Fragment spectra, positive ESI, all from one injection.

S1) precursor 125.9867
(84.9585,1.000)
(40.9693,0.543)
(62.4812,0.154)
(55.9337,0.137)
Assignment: Likely inorganic or metal-containing ion. Estimated probability 0.80. Observed at 48 s.

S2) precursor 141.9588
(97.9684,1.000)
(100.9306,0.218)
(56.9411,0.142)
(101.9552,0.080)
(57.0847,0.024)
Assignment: Likely inorganic or metal-containing ion. Estimated probability 0.80. Observed at 50 s.

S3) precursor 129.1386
(129.1381,1.000) <precursor>
(112.1120,0.751) <C7H14N+ (loss of NH3)>
(72.0799,0.464) <C4H10N+ (loss of C3H7N)>
(58.0652,0.193) <C3H8N+ (loss of C4H9N)>
(84.0812,0.178) <C5H10N+ (loss of C2H7N)>
(56.9411,0.061)
(56.9639,0.055)
(105.1186,0.053)
(70.0637,0.033)
(72.9384,0.027)
(100.9566,0.027)
(59.9289,0.025)
(67.9336,0.022)
(100.9316,0.021)
Assignment: Likely formula C7H16N2 ([M+H]+, ion C7H17N2+). Estimated probability 0.81. Observed at 52 s.
Structure candidates for C7H16N2 [M+H]+, most likely first: N'-cyclopropylbutane-1,4-diamine, NCCCCNC1CC1: 10%; N'-prop-2-enylbutane-1,4-diamine, C=CCNCCCCN: 7%; 1,5-diazonane, C1CCNCCCNC1: 5%; not listed: 78%

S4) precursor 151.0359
(110.0082,1.000) <CH4NO5+ (loss of C2H3N)>
(66.0185,0.485)
(68.9820,0.348)
Assignment: Tentative composition C3H7N2O5+. Another ion of the same compound would help confirm this. Estimated probability 0.71. Observed at 53 s.

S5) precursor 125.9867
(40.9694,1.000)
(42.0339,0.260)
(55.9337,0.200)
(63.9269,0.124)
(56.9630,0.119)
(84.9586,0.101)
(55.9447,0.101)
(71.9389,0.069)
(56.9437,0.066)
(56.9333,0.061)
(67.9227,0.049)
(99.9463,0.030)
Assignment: Likely inorganic or metal-containing ion. Estimated probability 0.80. Observed at 54 s.

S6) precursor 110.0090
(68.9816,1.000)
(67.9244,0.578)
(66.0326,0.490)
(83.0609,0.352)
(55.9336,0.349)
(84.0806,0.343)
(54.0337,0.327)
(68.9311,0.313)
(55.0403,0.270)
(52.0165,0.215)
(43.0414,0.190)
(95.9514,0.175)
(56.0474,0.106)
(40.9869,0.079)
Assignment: Tentative composition CH4NO5+. This scan alone may not settle the call. Some main peaks are unassigned, so the spectrum may be mixed. Observed at 55 s.

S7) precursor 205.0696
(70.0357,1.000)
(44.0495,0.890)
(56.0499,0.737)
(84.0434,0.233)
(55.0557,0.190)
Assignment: Tentative composition C6H14NaO6+. This scan alone may not settle the call. Some main peaks are unassigned, so the spectrum may be mixed. Observed at 60 s.

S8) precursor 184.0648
(60.0803,1.000) <C3H10N+ protonated trimethylamine>
(45.0329,0.469) <C2H5O+>
(58.0649,0.286) <C3H8N+ dimethyliminium>
(104.1069,0.212) <C5H14NO+ choline>
(45.0568,0.142)
(44.0488,0.105) <C2H6N+>
(59.0729,0.089)
(71.0722,0.044)
(81.0314,0.026)
(56.0500,0.025)
(80.9734,0.024)
(70.0653,0.024)
Assignment: [M]+ of C5H14NO4S, probably choline sulfate, C[N+](C)(C)CCOS(=O)(=O)[O-]. Estimated probability 0.83. Observed at 64 s.
Structure candidates for C5H13NO4S [M]+, most likely first: choline sulfate, C[N+](C)(C)CCOS(=O)(=O)[O-]: 83%; not listed: 17%

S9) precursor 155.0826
(155.0819,1.000) <precursor>
(70.0645,0.163) <C4H8N+ (loss of C3H3NO2)>
(127.0857,0.108) <C6H11N2O+ (loss of CO)>
(127.0377,0.041)
(82.0650,0.040) <C5H8N+ (loss of C2H3NO2)>
(95.0493,0.033) <C6H7O+ (loss of CH4N2O)>
(99.0915,0.030) <C5H11N2+ (loss of C2O2)>
(99.0069,0.020)
(138.0542,0.014) <C7H8NO2+ (loss of NH3)>
(137.0714,0.012) <C7H9N2O+ (loss of H2O)>
(43.0177,0.011) <C2H3O+>
(137.0226,0.011)
(109.0274,0.010) <C6H5O2+ (loss of CH6N2)>
(43.0529,0.010)
Assignment: [M+H]+ of C7H10N2O2; probably Cyclo-prolylglycine, O=C1NCC(=O)N2CCCC12 or a near isomer. Class: Carboxylic acids and derivatives. Estimated probability 0.88. Observed at 86 s.
Structure candidates for C7H10N2O2 [M+H]+, most likely first: Cyclo-prolylglycine, O=C1NCC(=O)N2CCCC12: 88%; not listed: 12%

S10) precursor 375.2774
(107.0483,1.000) <C7H7O+>
(72.0799,0.999) <C4H10N+>
(260.1388,0.829) <C14H18N3O2+>
(154.0972,0.560) <C7H12N3O+>
(190.1221,0.513) <C12H16NO+>
(136.0756,0.275) <C8H10NO+>
(98.0832,0.273)
(153.0886,0.265) <C7H11N3O+•>
(125.0936,0.111)
(83.0483,0.099) <C5H7O+>
(126.1024,0.099) <C6H12N3+>
(288.2069,0.092) <C17H26N3O+ (loss of C4H9NO)>
(133.0650,0.092) <C9H9O+>
(119.0484,0.066) <C8H7O+>
Assignment: Tentative composition C21H35N4O2+. This scan alone may not settle the call. Estimated probability 0.71. Observed at 88 s.

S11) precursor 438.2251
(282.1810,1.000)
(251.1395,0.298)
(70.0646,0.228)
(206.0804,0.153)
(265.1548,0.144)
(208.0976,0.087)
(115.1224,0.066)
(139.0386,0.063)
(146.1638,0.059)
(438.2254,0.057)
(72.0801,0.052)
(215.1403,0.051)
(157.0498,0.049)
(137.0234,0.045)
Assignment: Low-mass fragments fit 146.1638 C7H20N3+, 115.1224 C6H15N2+, 72.0801 C4H10N+, 70.0646 C4H8N+. Commonly read as 70.0646 (proline immonium), though other structures fit. Formula candidates: C21H32N3O7+ (100% of fragment height). Observed at 88 s.

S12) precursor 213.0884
(125.0704,1.000) <C6H9N2O+ (loss of C3H4O3)>
(195.0769,0.200) <C9H11N2O3+ (loss of H2O)>
(70.0644,0.121) <C4H8N+>
(153.0660,0.091) <C7H9N2O2+ (loss of C2H4O2)>
(86.0961,0.022)
Assignment: Tentatively O=C(O)CC1NC(=O)C2CCCN2C1=O or a related isomer (C9H12N2O4, [M+H]+). Estimated probability 0.56. Observed at 89 s.
Structure candidates for C9H12N2O4 [M+H]+, most likely first: O=C(O)CC1NC(=O)C2CCCN2C1=O: 56%; not listed: 44%

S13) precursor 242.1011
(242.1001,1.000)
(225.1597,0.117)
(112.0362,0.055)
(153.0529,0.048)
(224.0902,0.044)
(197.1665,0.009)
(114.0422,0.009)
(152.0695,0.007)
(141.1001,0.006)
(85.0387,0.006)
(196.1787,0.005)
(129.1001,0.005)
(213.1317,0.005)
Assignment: Composition C9H17NNaO5+; not identified further. Another ion of the same compound would help confirm this. Observed at 90 s.

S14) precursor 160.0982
(56.0490,1.000) <C3H6N+>
(55.0536,0.678) <C4H7+>
(100.0751,0.629) <C5H10NO+ (loss of C2H4O2)>
(44.0126,0.492) <CH2NO+>
(82.0642,0.179) <C5H8N+ (loss of C2H6O3)>
(43.0169,0.173) <C2H3O+>
(57.0327,0.100) <C3H5O+>
(130.0653,0.095)
(59.0491,0.085) <C3H7O+>
(44.0490,0.053) <C2H6N+>
(72.0804,0.041) <C4H10N+ (loss of C3H4O3)>
(45.0325,0.038)
(41.0384,0.034)
(117.0580,0.032)
Assignment: [M+H]+ of C7H13NO3, probably C2:0 N-Acyl 5-aminovaleric acid, CC(=O)NCCCCC(=O)O. Class: Fatty Acyls. Estimated probability 0.77. Observed at 93 s.
Structure candidates for C7H13NO3 [M+H]+, most likely first: C2:0 N-Acyl 5-aminovaleric acid, CC(=O)NCCCCC(=O)O: 77%; not listed: 23%

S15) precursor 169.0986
(70.0647,1.000) <C4H8N+ (loss of C4H5NO2)>
(72.0443,0.250) <C3H6NO+ (loss of C5H7NO)>
(98.0597,0.120) <C5H8NO+ (loss of C3H5NO)>
(169.0973,0.110) <precursor>
(96.0807,0.097) <C6H10N+ (loss of C2H3NO2)>
(44.0490,0.095) <C2H6N+>
(141.1022,0.027)
Assignment: Tentatively Cyclo(-Ala-Pro), CC1N=C(O)C2CCCN2C1=O (C8H12N2O2, [M+H]+). Estimated probability 0.67. Observed at 97 s.
Structure candidates for C8H12N2O2 [M+H]+, most likely first: Cyclo(-Ala-Pro), CC1N=C(O)C2CCCN2C1=O: 67%; not listed: 33%

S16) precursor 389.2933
(260.1387,1.000) <C14H18N3O2+>
(330.2177,0.481) <C19H28N3O2+ (loss of C3H9N)>
(302.2221,0.198) <C18H28N3O+ (loss of C4H9NO)>
(72.0798,0.102) <C4H10N+>
(232.1432,0.059) <C13H18N3O+>
(116.0694,0.046) <C5H10NO2+>
(136.0752,0.027)
(244.1429,0.020)
(224.1760,0.020)
Assignment: Tentative composition C22H37N4O2+. Estimated probability 0.79. Observed at 105 s.

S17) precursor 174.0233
(138.0002,1.000) <C6H4NOS+ (loss of 2 H2O)>
(156.0113,0.423) <C6H6NO2S+ (loss of H2O)>
(111.9846,0.317) <C4H2NOS+ (loss of C2H6O2)>
(110.0058,0.183) <C5H4NS+ (loss of CH2O2 + H2O)>
(56.9786,0.064) <C2HS+>
(83.9899,0.059) <C3H2NS+ (loss of C3H6O3)>
(45.0326,0.050) <C2H5O+>
(84.9736,0.023)
Assignment: [M+H]+ of C6H7NO3S, probably 2-(1-hydroxyethyl)-1,3-thiazole-4-carboxylic acid, CC(O)c1nc(C(=O)O)cs1. Estimated probability 0.77. Observed at 111 s.
Structure candidates for C6H7NO3S [M+H]+, most likely first: 2-(1-hydroxyethyl)-1,3-thiazole-4-carboxylic acid, CC(O)c1nc(C(=O)O)cs1: 77%; not listed: 23%

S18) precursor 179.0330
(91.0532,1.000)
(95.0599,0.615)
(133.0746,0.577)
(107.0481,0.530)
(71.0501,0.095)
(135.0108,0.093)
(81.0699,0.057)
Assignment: Likely formula C7H8O4 ([M+Na]+, ion C7H8NaO4+). Another ion of the same compound would help confirm this. Estimated probability 0.83. Observed at 113 s.

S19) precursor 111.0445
(55.0176,1.000) <C3H3O+ (loss of C3H4O)>
(41.1252,0.038)
Assignment: Likely formula C6H6O2 ([M+H]+, ion C6H7O2+). This scan alone may not settle the call. Estimated probability 0.71. Observed at 117 s.
Structure candidates for C6H6O2 [M+H]+, most likely first: 2-Acetylfuran, CC(=O)c1ccco1: 29%; 3-ethenoxyfuran, C=COc1ccoc1: 4%; not listed: 67%

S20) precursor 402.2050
(121.0285,1.000) <C7H5O2+>
(137.0230,0.411) <C7H5O3+>
(178.0862,0.406) <C10H12NO2+>
(194.0809,0.075) <C10H12NO3+>
(72.0802,0.073) <C4H10N+>
(208.0972,0.033)
(93.0326,0.030)
(112.1119,0.028)
Assignment: Tentative composition C21H28N3O5+. Estimated probability 0.70. Observed at 128 s.

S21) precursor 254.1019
(136.0766,1.000)
(82.0020,0.761)
(137.0222,0.567) <C7H5O3+>
(124.0359,0.558) <C4H7NNaO2+>
(148.0402,0.541)
(135.0422,0.505) <C6H8NaO2+>
(111.0430,0.424) <C6H7O2+>
(190.0504,0.362)
(142.0474,0.357) <C4H9NNaO3+>
(194.9941,0.278)
(86.0961,0.256) <C5H12N+>
(140.0365,0.248)
(139.0389,0.227) <C7H7O3+>
(192.1485,0.196)
Assignment: Likely formula C10H17NO5 ([M+Na]+, ion C10H17NNaO5+). Another ion of the same compound would help confirm this. Estimated probability 0.87. Observed at 131 s.

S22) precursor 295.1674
(91.0535,1.000) <C7H7+>
(119.0488,0.299) <C8H7O+>
(136.0758,0.159) <C8H10NO+>
(120.0800,0.078) <C8H10N+>
(84.0437,0.049) <C4H6NO+>
(118.0645,0.037)
(86.0964,0.025)
(107.0479,0.024)
Assignment: [M+H]+ of C15H22N2O4; probably H-Tyr-Leu-OH, CC(C)CC(NC(=O)C(N)Cc1ccc(O)cc1)C(=O)O or a near isomer. Estimated probability 0.84. Observed at 137 s.
Structure candidates for C15H22N2O4 [M+H]+, most likely first: H-Tyr-Leu-OH, CC(C)CC(NC(=O)C(N)Cc1ccc(O)cc1)C(=O)O: 37%; not listed: 63%

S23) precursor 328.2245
(70.0646,1.000) <C4H8N+>
(72.0800,0.303) <C4H10N+>
(86.0962,0.208) <C5H12N+>
(55.0533,0.040) <C4H7+>
(120.0795,0.025)
(116.0695,0.023)
(68.0563,0.023)
Assignment: Tentatively Ile-Pro-Val, CCC(C)C(N)C(=O)N1CCCC1C(=O)NC(C(=O)O)C(C)C or a related isomer (C16H29N3O4, [M+H]+). This scan alone may not settle the call. Estimated probability 0.51. Observed at 139 s.
Structure candidates for C16H29N3O4 [M+H]+, most likely first: Leu-Pro-Val, CC(C)CC(N)C(=O)N1CCCC1C(=O)NC(C(=O)O)C(C)C: 22%; Ile-Pro-Val, CCC(C)C(N)C(=O)N1CCCC1C(=O)NC(C(=O)O)C(C)C: 18%; not listed: 60%

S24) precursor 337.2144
(60.0802,1.000) <C3H10N+>
(69.0691,0.414) <C5H9+>
(136.0752,0.348) <C8H10NO+>
(162.0548,0.288) <C9H8NO2+>
(41.0381,0.206) <C3H5+>
(144.0441,0.196) <C9H6NO+>
(123.0436,0.166) <C7H7O2+>
(119.0487,0.121) <C8H7O+>
(91.0534,0.120) <C7H7+>
(58.0645,0.078) <C3H8N+>
(147.0436,0.071) <C9H7O2+>
(107.0480,0.071) <C7H7O+>
(165.0539,0.069) <C9H9O3+>
(95.0492,0.049) <C6H7O+>
Assignment: Tentative composition C18H29N2O4+. Estimated probability 0.66. Observed at 142 s.

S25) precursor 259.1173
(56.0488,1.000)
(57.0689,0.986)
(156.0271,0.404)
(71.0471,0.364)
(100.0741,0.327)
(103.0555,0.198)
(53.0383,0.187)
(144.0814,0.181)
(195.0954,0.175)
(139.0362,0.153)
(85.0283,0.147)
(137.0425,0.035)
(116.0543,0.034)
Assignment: Low-mass fragments fit 85.0283 C4H5O2+, 57.0689 C4H9+, 56.0488 C3H6N+, 53.0383 C4H5+. Observed at 148 s.

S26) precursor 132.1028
(44.0492,1.000) <C2H6N+ (loss of C4H8O2)>
(43.0532,0.780) <C3H7+ (loss of C3H7NO2)>
(86.0963,0.705) <C5H12N+ (loss of CH2O2)>
(41.0384,0.231) <C3H5+ (loss of C3H9NO2)>
(87.0259,0.221)
(69.0694,0.220) <C5H9+ (loss of CH5NO2)>
(70.0649,0.099) <C4H8N+ (loss of C2H6O2)>
(70.9571,0.078)
(114.0357,0.077)
(56.9636,0.069)
(57.0690,0.067) <C4H9+ (loss of C2H5NO2)>
(117.1443,0.062)
(56.9411,0.062)
(117.0582,0.055)
Assignment: Tentatively Isoleucine, CCC(C)C(N)C(=O)O or a related isomer (C6H13NO2, [M+H]+). Class: Carboxylic acids and derivatives. Estimated probability 0.64. Observed at 151 s.
Structure candidates for C6H13NO2 [M+H]+, most likely first: Isoleucine, CCC(C)C(N)C(=O)O: 64%; Leucine, CC(C)CC(N)C(=O)O: 16%; not listed: 20%

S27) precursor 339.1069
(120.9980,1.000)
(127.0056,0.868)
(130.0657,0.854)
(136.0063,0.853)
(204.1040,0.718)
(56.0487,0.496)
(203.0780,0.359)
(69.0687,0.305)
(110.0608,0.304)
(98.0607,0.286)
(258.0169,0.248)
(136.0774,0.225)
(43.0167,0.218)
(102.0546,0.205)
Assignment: Tentative composition C14H20NaO8+. Another ion of the same compound would help confirm this. Some main peaks are unassigned, so the spectrum may be mixed. Observed at 155 s.

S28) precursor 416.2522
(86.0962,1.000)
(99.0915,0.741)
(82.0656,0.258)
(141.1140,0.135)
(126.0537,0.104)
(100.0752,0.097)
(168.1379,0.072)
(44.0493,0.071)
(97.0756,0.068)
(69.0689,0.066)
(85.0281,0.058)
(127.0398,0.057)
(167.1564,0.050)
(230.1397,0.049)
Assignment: Low-mass fragments fit 99.0915 C5H11N2+, 97.0756 C5H9N2+, 86.0962 C5H12N+, 85.0281 C4H5O2+, 82.0656 C5H8N+, 69.0689 C5H9+, 44.0493 C2H6N+. Commonly read as 86.0962 (leucine or isoleucine immonium), though other structures fit. Formula candidates: C18H34N5O6+ (87% of fragment height). Observed at 156 s.

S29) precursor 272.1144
(132.0439,1.000) <C8H6NO+>
(218.0812,0.252) <C12H12NO3+ (loss of 3 H2O)>
(150.0545,0.235) <C8H8NO2+>
(120.0436,0.208) <C7H6NO+>
(99.0433,0.153) <C5H7O2+>
(122.0593,0.146) <C7H8NO+>
(172.0761,0.141) <C11H10NO+>
(134.0596,0.141) <C8H8NO+>
(200.0709,0.107) <C12H10NO2+ (loss of H8O4)>
(57.0325,0.106) <C3H5O+>
(61.0277,0.088) <C2H5O2+>
(81.0324,0.085) <C5H5O+>
(73.0273,0.083) <C3H5O2+>
(69.0332,0.073) <C4H5O+>
Assignment: [M+H]+ of C12H17NO6, probably O=C(O)c1ccccc1NCC(O)C(O)C(O)CO. Class: Benzene and substituted derivatives. Estimated probability 0.72. Observed at 157 s.
Structure candidates for C12H17NO6 [M+H]+, most likely first: O=C(O)c1ccccc1NCC(O)C(O)C(O)CO: 72%; not listed: 28%

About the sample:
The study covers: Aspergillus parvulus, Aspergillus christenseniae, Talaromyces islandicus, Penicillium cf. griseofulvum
Instrument: 6545 Q-TOF LC/MS
Dataset: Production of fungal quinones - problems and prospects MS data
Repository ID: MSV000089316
